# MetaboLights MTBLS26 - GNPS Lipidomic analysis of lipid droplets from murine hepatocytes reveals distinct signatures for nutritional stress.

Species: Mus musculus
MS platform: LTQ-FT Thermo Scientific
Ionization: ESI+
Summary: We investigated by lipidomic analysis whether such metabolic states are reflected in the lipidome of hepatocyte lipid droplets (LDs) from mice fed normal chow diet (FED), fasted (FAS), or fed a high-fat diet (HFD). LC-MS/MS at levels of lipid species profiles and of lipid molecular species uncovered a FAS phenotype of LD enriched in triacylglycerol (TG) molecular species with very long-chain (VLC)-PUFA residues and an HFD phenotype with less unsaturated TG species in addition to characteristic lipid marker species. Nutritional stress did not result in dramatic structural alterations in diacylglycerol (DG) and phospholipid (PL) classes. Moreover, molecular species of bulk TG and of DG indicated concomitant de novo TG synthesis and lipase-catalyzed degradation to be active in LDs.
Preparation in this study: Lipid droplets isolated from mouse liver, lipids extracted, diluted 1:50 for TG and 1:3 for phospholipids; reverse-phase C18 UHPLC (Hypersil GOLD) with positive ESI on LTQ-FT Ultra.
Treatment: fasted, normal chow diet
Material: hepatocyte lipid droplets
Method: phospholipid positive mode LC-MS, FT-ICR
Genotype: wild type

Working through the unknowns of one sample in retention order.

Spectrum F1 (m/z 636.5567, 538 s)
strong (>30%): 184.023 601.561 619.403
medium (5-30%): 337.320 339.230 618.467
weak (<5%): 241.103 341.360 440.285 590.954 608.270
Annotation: Best ion formula, uncertain: C39H74NO5+. A better scan would help confirm this. Some main peaks are unassigned, so the spectrum may be mixed.

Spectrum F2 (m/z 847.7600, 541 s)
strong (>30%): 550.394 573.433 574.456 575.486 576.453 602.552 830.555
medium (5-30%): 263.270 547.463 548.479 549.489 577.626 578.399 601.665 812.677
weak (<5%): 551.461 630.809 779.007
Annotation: Best ion formula, uncertain: C53H100NO6+. The selected precursor is its M+1 isotope peak.

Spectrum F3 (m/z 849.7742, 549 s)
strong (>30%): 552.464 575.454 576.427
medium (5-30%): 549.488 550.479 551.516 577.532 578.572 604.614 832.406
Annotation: Best ion formula, uncertain: C53H102NO6+. The selected precursor is its M+1 isotope peak.

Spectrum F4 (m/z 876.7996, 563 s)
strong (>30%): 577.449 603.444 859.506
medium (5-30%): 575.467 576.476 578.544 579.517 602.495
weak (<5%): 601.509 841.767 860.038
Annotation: Best ion formula, uncertain: C55H106NO6+. A better scan would help confirm this. Some main peaks are unassigned, so the spectrum may be mixed.

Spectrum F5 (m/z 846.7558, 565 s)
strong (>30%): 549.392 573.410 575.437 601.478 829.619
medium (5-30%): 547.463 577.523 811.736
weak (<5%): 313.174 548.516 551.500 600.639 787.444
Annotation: Best ion formula, uncertain: C53H100NO6+. Some main peaks are unassigned, so the spectrum may be mixed.

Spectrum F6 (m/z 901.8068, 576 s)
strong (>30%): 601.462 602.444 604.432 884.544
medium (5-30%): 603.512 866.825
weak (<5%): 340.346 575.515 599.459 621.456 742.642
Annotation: Best ion formula, uncertain: C57H106NO6+. The selected precursor is its M+1 isotope peak.

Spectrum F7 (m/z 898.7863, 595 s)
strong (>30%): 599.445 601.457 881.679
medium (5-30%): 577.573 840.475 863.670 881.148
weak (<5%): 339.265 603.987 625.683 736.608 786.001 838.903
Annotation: Best ion formula, uncertain: C57H104NO6+. A better scan would help confirm this. Some main peaks are unassigned, so the spectrum may be mixed.

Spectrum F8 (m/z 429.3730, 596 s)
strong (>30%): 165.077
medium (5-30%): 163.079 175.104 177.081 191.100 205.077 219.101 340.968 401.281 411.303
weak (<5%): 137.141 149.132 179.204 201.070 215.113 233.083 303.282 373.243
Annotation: Best ion formula, uncertain: C29H49O2+. A better scan would help confirm this. Some main peaks are unassigned, so the spectrum may be mixed.

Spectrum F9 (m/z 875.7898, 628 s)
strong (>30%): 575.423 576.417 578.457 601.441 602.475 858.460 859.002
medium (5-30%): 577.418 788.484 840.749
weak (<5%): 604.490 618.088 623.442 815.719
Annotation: Best ion formula, uncertain: C55H104NO6+. The selected precursor is its M+1 isotope peak.

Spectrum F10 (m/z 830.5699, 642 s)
strong (>30%): 208.036 645.356 [C34H55NaO8P+] 743.479
medium (5-30%): 500.169 502.389 520.279 533.355 [C26H55NaO7P+] 550.324 552.215 605.429 623.388 646.508 685.390 732.669 770.481 784.784 811.296 812.703
Annotation: Tentatively the lipid PC O-38:6;O (C46H82NO8P, [M+Na]+).

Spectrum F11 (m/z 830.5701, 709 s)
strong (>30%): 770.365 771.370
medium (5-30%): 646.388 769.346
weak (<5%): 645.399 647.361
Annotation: Best ion formula, uncertain: C48H81NO8P+. A better scan would help confirm this. Some main peaks are unassigned, so the spectrum may be mixed.

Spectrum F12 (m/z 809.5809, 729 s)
strong (>30%): 184.061 [C8H10NO4+]
medium (5-30%): 185.039 186.057 [C11H8NO2+] 552.313 [C29H47NO7P+]
weak (<5%): 480.164 553.338 765.514
Annotation: Likely formula C45H78NO8P ([M+NH4]+, ion C45H82N2O8P+). A better scan would help confirm this.

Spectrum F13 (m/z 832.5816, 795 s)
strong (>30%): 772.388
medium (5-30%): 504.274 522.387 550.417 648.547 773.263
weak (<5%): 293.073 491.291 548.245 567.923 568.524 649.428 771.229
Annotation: Best ion formula, uncertain: C46H84NNaO8P+. Another ion of the same compound would help confirm this. Some main peaks are unassigned, so the spectrum may be mixed.

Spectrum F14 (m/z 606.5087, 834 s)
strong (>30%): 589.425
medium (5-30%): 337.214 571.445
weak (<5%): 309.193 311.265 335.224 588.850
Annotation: Best ion formula, uncertain: C37H68NO5+. Some main peaks are unassigned, so the spectrum may be mixed.

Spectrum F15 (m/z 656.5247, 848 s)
strong (>30%): 311.204 [C21H27O2+] 337.324 639.476
medium (5-30%): 269.112 318.320 335.371 349.342 361.109
weak (<5%): 227.130 285.055 385.416 398.988 433.492 497.314 543.559 569.506 621.619
Annotation: Best ion formula, uncertain: C41H70NO5+.

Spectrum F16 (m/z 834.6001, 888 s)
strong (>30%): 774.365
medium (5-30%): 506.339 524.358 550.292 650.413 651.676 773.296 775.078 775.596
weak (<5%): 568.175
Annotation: Best ion formula, uncertain: C46H86NNaO8P+. Another ion of the same compound would help confirm this. Some main peaks are unassigned, so the spectrum may be mixed.

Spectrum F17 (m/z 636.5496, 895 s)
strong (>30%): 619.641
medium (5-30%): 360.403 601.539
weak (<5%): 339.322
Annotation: Reads as inorganic or metal-containing ion.

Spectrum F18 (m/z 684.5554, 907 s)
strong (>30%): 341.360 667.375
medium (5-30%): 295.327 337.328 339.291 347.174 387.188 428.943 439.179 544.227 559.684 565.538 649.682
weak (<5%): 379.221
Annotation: Best ion formula, uncertain: C43H74NO5+. A better scan would help confirm this. Some main peaks are unassigned, so the spectrum may be mixed.

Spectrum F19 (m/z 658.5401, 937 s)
strong (>30%): 313.226 641.402
medium (5-30%): 293.155 [C20H21O2+] 311.197 [C21H27O2+] 385.226 623.430
weak (<5%): 227.126 269.187
Annotation: Best ion formula, uncertain: C41H72NO5+. A better scan would help confirm this.

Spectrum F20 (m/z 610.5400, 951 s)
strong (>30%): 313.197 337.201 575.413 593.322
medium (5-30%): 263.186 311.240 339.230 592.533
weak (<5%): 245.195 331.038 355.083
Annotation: Best ion formula, uncertain: C37H72NO5+. Some main peaks are unassigned, so the spectrum may be mixed.

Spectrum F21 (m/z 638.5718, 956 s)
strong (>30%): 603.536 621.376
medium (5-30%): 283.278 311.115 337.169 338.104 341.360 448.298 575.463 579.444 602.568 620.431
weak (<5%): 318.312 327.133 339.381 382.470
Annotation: Best ion formula, uncertain: C39H76NO5+.

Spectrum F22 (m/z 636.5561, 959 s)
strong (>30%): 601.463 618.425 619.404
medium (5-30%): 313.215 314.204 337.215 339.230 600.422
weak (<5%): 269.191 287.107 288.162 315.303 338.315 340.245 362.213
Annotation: Best ion formula, uncertain: C39H74NO5+. A better scan would help confirm this. Some main peaks are unassigned, so the spectrum may be mixed.

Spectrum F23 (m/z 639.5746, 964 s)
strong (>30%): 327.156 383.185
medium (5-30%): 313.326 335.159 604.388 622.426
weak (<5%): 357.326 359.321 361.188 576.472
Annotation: Best ion formula, uncertain: C39H76NO5+. The selected precursor is its M+1 isotope peak.

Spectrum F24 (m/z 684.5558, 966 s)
strong (>30%): 339.211 [C26H27+] 667.437
medium (5-30%): 293.288 311.217 385.227 429.022 649.671
weak (<5%): 265.281 269.209 337.236 340.987
Annotation: Best ion formula, uncertain: C43H74NO5+. A better scan would help confirm this.

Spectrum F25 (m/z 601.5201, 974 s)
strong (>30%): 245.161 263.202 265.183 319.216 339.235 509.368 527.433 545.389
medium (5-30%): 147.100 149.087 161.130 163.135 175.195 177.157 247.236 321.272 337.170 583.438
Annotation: Best ion formula, uncertain: C39H69O4+. Some main peaks are unassigned, so the spectrum may be mixed.
